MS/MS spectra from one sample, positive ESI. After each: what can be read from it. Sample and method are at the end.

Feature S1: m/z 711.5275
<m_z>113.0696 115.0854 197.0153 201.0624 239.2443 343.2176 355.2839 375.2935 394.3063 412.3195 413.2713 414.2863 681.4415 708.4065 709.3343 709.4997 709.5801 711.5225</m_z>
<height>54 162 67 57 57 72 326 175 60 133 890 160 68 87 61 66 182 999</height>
Low-mass fragments fit 115.0854 C5H11N2O+. tR 9.7 min.

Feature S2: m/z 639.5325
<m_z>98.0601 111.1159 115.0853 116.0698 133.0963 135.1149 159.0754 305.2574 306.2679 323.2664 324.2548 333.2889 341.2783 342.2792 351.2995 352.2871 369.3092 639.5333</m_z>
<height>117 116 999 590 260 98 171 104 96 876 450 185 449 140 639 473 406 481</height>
Low-mass fragments fit 133.0963 C5H13N2O2+, 116.0698 C5H10NO2+, 115.0853 C5H11N2O+, 111.1159 C8H15+. tR 9.8 min.

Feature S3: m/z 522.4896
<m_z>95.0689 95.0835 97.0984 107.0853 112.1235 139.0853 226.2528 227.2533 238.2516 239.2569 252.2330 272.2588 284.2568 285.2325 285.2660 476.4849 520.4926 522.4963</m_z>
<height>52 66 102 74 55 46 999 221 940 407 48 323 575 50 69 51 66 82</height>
Candidate ion formulas, none certain: C33H64NO3+ (61% of fragment height). Top candidate: [M+H]+ of C33H63NO3. Assuming C33H64NO3+: main product ions: 476.4849 C32H62NO+, 284.2568 C17H34NO2+, 272.2588 C16H34NO2+, 252.2330 C16H30NO+, 238.2516 C16H32N+, 226.2528 C15H32N+, 107.0853 C8H11+. tR 9.8 min.

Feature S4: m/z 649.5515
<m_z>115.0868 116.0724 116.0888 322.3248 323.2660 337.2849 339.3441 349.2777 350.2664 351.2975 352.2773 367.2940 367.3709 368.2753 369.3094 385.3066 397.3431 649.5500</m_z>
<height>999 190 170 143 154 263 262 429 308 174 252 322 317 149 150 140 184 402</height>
Tentative composition C39H73N2O5+. tR 9.9 min.
Structure candidates for C39H72N2O5 [M+H]+, most likely first: CCCCCCC=CCCCCCCCCC(O)C(=O)OC(CCCCCCCCCCCCC)CC(=O)NC1CCCNC1=O, p=10% | CCCCCC=CCC=CCCCCCCCC(=O)OC(CCCCCCCC)CCCCCCC(=O)NC(CCCN)C(=O)O, p=7% | something else, p=83%
Peak assignments: 649.5500 = C39H73N2O5+ precursor | 397.3431 = C23H45N2O3+ | 385.3066 = C21H41N2O4+ | 369.3094 = C21H41N2O3+ | 367.2940 = C21H39N2O3+ | 351.2975 = C21H39N2O2+ | 350.2664 = C21H36NO3+ | 337.2849 = C20H37N2O2+ | 323.2660 = C19H35N2O2+ | 115.0868 = C5H11N2O+

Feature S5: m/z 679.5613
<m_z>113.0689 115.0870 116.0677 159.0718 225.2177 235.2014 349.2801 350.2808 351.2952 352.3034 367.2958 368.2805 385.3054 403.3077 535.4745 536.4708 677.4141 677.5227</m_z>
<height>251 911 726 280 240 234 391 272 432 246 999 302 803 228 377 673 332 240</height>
Low-mass fragments fit 115.0870 C5H11N2O+. tR 9.9 min.

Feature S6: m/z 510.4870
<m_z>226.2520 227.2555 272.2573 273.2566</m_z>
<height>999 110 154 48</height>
Likely 2-(hexadecanoylamino)hexadecanoic acid, CCCCCCCCCCCCCCCC(=O)NC(CCCCCCCCCCCCCC)C(=O)O or a close isomer (C32H63NO3, [M+H]+). Class: Carboxylic acids and derivatives. tR 9.9 min.
Structure candidates for C32H63NO3 [M+H]+, most likely first: 2-(hexadecanoylamino)hexadecanoic acid, CCCCCCCCCCCCCCCC(=O)NC(CCCCCCCCCCCCCC)C(=O)O, p=79% | something else, p=21%
Peak assignments: 273.2566 = C20H33+ | 272.2573 = C16H34NO2+ | 226.2520 = C15H32N+

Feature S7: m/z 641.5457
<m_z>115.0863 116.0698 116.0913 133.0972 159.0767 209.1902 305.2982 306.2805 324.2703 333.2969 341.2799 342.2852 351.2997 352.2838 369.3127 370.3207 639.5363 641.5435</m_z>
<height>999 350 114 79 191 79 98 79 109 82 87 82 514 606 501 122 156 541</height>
Ion C37H73N2O6+, likely [M+H]+ of C37H72N2O6; structure open. tR 10.0 min.
Structure candidates for C37H72N2O6 [M+H]+, most likely first: CCCCCCCCCCCCCC(O)CC(=O)OC(CCCCCCCCCCCCC)CC(=O)NC(CCCN)C(=O)O (in silico), p=9% | CC(C)CCCCCCCCCCC(O)CC(=O)OC(CCCCCCCCCCC(C)C)CC(=O)NC(CCCN)C(=O)O (in silico), p=4% | something else, p=87%
Peak assignments: 641.5435 = C37H73N2O6+ precursor | 369.3127 = C21H41N2O3+ | 352.2838 = C21H38NO3+ | 351.2997 = C21H39N2O2+ | 341.2799 = C19H37N2O3+ | 333.2969 = C19H41O4+ | 324.2703 = C23H34N+ | 306.2805 = C20H36NO+ | 209.1902 = C14H25O+ | 159.0767 = C6H11N2O3+ | 133.0972 = C5H13N2O2+ | 116.0698 = C5H10NO2+ | 115.0863 = C5H11N2O+

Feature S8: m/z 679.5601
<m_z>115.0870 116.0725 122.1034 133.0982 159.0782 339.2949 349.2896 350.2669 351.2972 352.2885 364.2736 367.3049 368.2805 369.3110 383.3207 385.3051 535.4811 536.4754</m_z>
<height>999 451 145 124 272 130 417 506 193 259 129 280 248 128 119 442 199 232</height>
Low-mass fragments fit 115.0870 C5H11N2O+. tR 10.0 min.

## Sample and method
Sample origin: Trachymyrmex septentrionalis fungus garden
Instrument: maXis
Preparation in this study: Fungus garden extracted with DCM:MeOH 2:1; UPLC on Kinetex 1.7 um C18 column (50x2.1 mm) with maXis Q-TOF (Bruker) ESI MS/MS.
Study design: Fungus gardens of the ant Trachymyrmex septentrionalis were extracted and profiled by LC-MS/MS for metabolomics. Samples are numbered fungus garden extracts with no explicit treatment groups, alongside methanol blanks and standard mixes.
Sample: method: C18 UHPLC, maXis Q-TOF ESI; extract: DCM:MeOH 2:1; material: fungus garden
Dataset: 20180213 NSF FGA metadata MassIVE
